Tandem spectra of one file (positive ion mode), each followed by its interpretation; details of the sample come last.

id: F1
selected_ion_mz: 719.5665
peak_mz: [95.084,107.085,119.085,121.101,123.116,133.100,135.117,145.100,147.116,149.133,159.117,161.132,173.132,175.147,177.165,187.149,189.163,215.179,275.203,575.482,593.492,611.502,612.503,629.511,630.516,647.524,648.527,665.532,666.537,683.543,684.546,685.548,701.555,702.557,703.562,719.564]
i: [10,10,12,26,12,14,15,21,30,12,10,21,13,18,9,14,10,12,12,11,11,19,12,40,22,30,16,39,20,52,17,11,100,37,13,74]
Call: Losses from the precursor: H2O to 701.555, 2 H2O to 683.543, 3 H2O to 665.532. Fragments with one fitting formula: 161.132 C12H17+, 159.117 C12H15+, 149.133 C11H17+, 135.117 C10H15+, 133.100 C10H13+, 123.116 C9H15+, 121.101 C9H13+, 119.085 C9H11+, 107.085 C8H11+. Formula candidates: C47H75O5+, score 0.42. RT = 3.4 min

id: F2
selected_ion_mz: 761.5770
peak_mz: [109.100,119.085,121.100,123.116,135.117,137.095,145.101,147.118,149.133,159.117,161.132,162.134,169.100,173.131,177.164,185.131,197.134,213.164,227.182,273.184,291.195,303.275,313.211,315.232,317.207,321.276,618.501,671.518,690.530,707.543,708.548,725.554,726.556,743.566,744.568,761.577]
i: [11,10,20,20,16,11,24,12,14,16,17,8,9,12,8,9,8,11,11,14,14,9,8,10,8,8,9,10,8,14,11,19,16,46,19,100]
ion: [null,"C9H11+","C9H13+","C9H15+","C10H15+","C9H13O+","C11H13+","C11H15+","C11H17+","C12H15+","C12H17+",null,null,null,"C13H21+",null,null,"C16H21+",null,"C18H25O2+","C18H27O3+",null,null,"C21H31O2+",null,"C21H37O2+",null,null,null,"C42H75O8+ (3 H2O lost)","C42H76O8+•","C42H77O9+ (2 H2O lost)",null,"C42H79O10+ (H2O lost)",null,"C42H81O11+ precursor"]
Call: Likely formula C42H80O11 ([M+H]+, ion C42H81O11+). (p = 0.75). RT = 3.4 min.
Structure candidates for C42H80O11 [M+H]+, most likely first: Caylobolide B, CCCCC(C)C1CC(O)CCCC(O)CC(O)CC(O)CCCC(O)CCCC(O)CCCC(O)CCCC(O)CC(O)CCCC(C)=CC(=O)O1, p=0.12 | none of these, p=0.88

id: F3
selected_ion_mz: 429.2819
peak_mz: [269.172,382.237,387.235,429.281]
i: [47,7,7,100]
ion: ["C13H26NaO4+",null,"C18H36NaO7+ (C3H6 lost)","C21H42NaO7+ precursor"]
Call: Likely formula C21H42O7 ([M+Na]+, ion C21H42NaO7+). This ion alone may not settle the call. (p = 0.80). RT = 3.5 min

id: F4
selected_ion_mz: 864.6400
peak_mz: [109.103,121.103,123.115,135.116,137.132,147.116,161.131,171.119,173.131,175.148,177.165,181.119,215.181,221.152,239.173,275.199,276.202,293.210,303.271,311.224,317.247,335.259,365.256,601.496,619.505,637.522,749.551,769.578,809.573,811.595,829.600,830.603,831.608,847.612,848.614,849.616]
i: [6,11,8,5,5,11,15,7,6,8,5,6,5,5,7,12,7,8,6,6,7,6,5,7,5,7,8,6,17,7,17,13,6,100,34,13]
ion: [null,null,null,"C10H15+","C10H17+","C11H15+",null,null,null,"C13H19+","C13H21+",null,"C16H23+","C14H21O2+",null,"C18H27O2+",null,"C18H29O3+",null,null,"C21H33O2+","C21H35O3+",null,null,null,"C35H73O9+","C44H77O9+","C44H81O10+ (C2H9NO3 lost)",null,"C46H83O11+ (2 H2O + NH3 lost)","C46H85O12+ (H2O + NH3 lost)","C45H84NO12+ (CH6O lost)",null,"C46H87O13+ (NH3 lost)",null,null]
Call: Ion formula probably C46H90NO13+. (p = 0.51). RT = 3.9 min

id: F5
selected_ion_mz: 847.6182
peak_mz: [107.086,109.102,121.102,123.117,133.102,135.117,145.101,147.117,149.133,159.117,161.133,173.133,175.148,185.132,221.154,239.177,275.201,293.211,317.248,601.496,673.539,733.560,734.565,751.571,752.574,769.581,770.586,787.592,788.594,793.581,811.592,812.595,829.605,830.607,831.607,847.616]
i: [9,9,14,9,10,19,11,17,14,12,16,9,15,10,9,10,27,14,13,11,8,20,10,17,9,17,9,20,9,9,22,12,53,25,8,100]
ion: ["C8H11+","C8H13+","C9H13+","C9H15+","C10H13+","C10H15+","C11H13+","C11H15+","C11H17+","C12H15+","C12H17+","C13H17+","C13H19+","C14H17+","C14H21O2+",null,"C18H27O2+","C18H29O3+","C21H33O2+",null,null,"C44H77O8+",null,"C44H79O9+ (C2H8O4 lost)",null,"C44H81O10+ (C2H6O3 lost)",null,"C44H83O11+ (C2H4O2 lost)",null,"C46H81O10+ (3 H2O lost)","C46H83O11+ (2 H2O lost)","C46H84O11+•","C46H85O12+ (H2O lost)",null,null,"C46H87O13+ precursor"]
Call: Ion formula probably C46H87O13+. (p = 0.79). RT = 3.9 min

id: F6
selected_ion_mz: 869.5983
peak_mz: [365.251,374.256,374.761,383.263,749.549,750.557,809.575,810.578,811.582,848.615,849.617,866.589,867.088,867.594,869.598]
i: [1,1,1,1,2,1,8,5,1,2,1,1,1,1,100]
ion: ["C18H37O7+",null,null,"C18H39O8+","C42H78NaO9+",null,"C44H82NaO11+ (C2H4O2 lost)",null,null,null,null,null,null,null,null]
Call: Ion formula probably C46H86NaO13+. (p = 0.57). RT = 3.9 min

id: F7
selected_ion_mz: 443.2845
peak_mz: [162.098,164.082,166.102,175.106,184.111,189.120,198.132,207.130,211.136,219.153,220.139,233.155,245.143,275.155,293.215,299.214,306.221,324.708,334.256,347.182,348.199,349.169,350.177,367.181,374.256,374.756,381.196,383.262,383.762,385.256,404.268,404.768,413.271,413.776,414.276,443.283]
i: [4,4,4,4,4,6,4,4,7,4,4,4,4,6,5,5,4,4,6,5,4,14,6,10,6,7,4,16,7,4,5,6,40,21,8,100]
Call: Losses from the precursor: CH2O to 413.271, C2H4O2 to 383.262. RT = 3.9 min

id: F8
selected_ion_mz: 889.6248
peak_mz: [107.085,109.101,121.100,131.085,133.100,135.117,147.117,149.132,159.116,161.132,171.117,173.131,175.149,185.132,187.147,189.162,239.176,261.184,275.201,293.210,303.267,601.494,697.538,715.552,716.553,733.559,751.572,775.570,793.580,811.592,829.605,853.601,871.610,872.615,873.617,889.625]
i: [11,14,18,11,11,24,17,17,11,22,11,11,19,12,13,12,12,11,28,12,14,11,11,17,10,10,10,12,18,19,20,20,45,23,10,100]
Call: Losses from the precursor: H2O to 871.610, 2 H2O to 853.601, C2H4O2 to 829.605. Fragments with one fitting formula: 171.117 C13H15+, 161.132 C12H17+, 159.116 C12H15+, 149.132 C11H17+, 147.117 C11H15+, 135.117 C10H15+, 121.100 C9H13+, 109.101 C8H13+, 107.085 C8H11+. RT = 4.6 min

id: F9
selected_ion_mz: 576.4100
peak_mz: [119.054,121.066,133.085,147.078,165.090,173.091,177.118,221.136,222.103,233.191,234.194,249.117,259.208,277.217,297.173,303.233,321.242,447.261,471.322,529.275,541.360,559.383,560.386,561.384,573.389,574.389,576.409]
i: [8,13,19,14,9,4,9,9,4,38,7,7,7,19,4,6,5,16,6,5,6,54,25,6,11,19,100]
ion: [null,"C8H9O+","C6H13O3+ from *CCOCCOCCO",null,"C10H13O2+",null,null,null,null,"C16H25O+ from *CCOc1ccc(C(C)(C)CC(C)(C)C)cc1",null,null,null,"C18H29O2+ from *CCOCCOc1ccc(C(C)(C)CC(C)(C)C)cc1",null,"C20H31O2+",null,"C22H39O9+ from *c1ccc(OCCOCCOCCOCCOCCOCCOCCOCCO)cc1",null,null,null,"C30H55O9+ (NH3 lost)",null,null,null,null,"C30H58NO9+ precursor"]
Call: [M+NH4]+ of C30H54O9, probably Anapoe-X-114, CC(C)(C)CC(C)(C)c1ccc(OCCOCCOCCOCCOCCOCCOCCOCCO)cc1. (p = 0.72). RT = 5.4 min.
Structure candidates for C30H54O9 [M+NH4]+, most likely first: Anapoe-X-114, CC(C)(C)CC(C)(C)c1ccc(OCCOCCOCCOCCOCCOCCOCCOCCO)cc1, p=0.72 | CCCCCCCCc1ccc(OCCOCCOCCOCCOCCOCCOCCOCCO)cc1, p=0.04 | none of these, p=0.24

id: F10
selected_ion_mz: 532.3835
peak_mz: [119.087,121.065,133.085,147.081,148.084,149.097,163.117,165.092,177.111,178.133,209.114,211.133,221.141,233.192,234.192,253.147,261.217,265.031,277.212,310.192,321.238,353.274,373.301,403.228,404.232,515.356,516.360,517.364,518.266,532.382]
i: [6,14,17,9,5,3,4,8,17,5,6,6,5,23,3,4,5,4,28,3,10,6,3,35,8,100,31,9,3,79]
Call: Ion formula probably C28H54NO8+. This ion alone may not settle the call. RT = 5.4 min

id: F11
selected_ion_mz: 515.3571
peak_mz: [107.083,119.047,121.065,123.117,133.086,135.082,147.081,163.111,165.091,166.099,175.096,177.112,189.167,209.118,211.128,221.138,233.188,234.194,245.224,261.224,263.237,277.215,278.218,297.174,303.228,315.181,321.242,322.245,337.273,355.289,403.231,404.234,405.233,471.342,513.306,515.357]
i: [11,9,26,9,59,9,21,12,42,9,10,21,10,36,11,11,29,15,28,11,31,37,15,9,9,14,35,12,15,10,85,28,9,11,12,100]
ion: [null,null,"C8H9O+","C9H15+",null,null,"C10H11O+","C11H15O+","C10H13O2+","C10H14O2+•","C8H15O4+",null,null,"C12H17O3+",null,null,"C16H25O+",null,null,null,"C18H31O+","C18H29O2+",null,null,null,"C16H27O6+","C20H33O3+",null,"C21H37O3+",null,"C20H35O8+",null,null,null,null,"C28H51O8+ precursor"]
Call: Tentatively CC(C)(C)CC(C)(C)c1ccc(OCCOCCOCCOCCOCCOCCOCCO)cc1 (C28H50O8, [M+H]+). (p = 0.59). RT = 5.5 min.
Structure candidates for C28H50O8 [M+H]+, most likely first: CC(C)(C)CC(C)(C)c1ccc(OCCOCCOCCOCCOCCOCCOCCO)cc1, p=0.59 | none of these, p=0.41

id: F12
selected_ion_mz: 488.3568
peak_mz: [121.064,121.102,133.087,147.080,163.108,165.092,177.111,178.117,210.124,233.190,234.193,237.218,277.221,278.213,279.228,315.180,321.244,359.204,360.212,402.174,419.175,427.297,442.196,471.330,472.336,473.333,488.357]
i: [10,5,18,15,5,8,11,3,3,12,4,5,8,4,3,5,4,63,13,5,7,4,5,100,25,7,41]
ion: ["C8H9O+",null,null,"C10H11O+",null,"C10H13O2+",null,null,null,"C16H25O+ from *CCOc1ccc(C(C)(C)CC(C)(C)C)cc1",null,null,null,null,null,"C16H27O6+",null,"C18H31O7+ from *c1ccc(OCCOCCOCCOCCOCCOCCO)cc1",null,null,null,null,null,"C26H47O7+ (NH3 lost)",null,null,"C26H50NO7+ precursor"]
Call: [M+NH4]+ of C26H46O7, probably CC(C)(C)CC(C)(C)c1ccc(OCCOCCOCCOCCOCCOCCO)cc1. (p = 0.75). RT = 5.5 min.
Structure candidates for C26H46O7 [M+NH4]+, most likely first: CC(C)(C)CC(C)(C)c1ccc(OCCOCCOCCOCCOCCOCCO)cc1, p=0.75 | none of these, p=0.25

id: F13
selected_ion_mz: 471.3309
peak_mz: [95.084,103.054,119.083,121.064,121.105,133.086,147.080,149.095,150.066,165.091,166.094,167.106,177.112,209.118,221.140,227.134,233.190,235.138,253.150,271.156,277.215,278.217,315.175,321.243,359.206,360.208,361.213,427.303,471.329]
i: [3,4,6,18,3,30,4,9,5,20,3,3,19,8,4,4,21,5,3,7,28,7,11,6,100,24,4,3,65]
ion: [null,null,null,"C8H9O+",null,null,null,"C10H13O+",null,"C10H13O2+",null,null,null,"C12H17O3+",null,null,"C16H25O+",null,null,null,"C18H29O2+",null,null,"C20H33O3+","C18H31O7+",null,null,null,"C26H47O7+ precursor"]
Call: Tentatively CC(C)(C)CC(C)(C)c1ccc(OCCOCCOCCOCCOCCOCCO)cc1 (C26H46O7, [M+H]+). (p = 0.60). RT = 5.5 min.
Structure candidates for C26H46O7 [M+H]+, most likely first: CC(C)(C)CC(C)(C)c1ccc(OCCOCCOCCOCCOCCOCCO)cc1, p=0.60 | none of these, p=0.40

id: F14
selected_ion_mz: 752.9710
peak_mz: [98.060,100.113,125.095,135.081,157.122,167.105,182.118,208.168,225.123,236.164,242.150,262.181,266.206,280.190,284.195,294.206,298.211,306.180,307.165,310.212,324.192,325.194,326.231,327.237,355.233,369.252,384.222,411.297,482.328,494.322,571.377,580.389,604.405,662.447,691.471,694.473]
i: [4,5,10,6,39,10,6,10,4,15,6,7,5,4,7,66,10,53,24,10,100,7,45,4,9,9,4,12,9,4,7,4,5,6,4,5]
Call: Fragments with one fitting formula: 135.081 C9H11O+, 100.113 C6H14N+. RT = 5.6 min

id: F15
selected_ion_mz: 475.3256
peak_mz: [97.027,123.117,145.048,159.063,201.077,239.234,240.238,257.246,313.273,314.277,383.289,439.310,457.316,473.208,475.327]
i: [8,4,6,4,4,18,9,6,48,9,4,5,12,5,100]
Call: Losses from the precursor: H2O to 457.316, C6H10O5 to 313.273. Fragments with one fitting formula: 123.117 C9H15+. RT = 5.7 min

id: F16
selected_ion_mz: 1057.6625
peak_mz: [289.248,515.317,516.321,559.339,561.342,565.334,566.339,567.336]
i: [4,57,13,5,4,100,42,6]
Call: Ion formula probably C53H89N10O12+. This ion alone may not settle the call. Much of the strong signal is not assigned to this ion. RT = 5.8 min

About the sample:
Sample origin: Cyanobacteria
Acquired on: maXis
Title: Cyanobacteria Plate 32 33 34
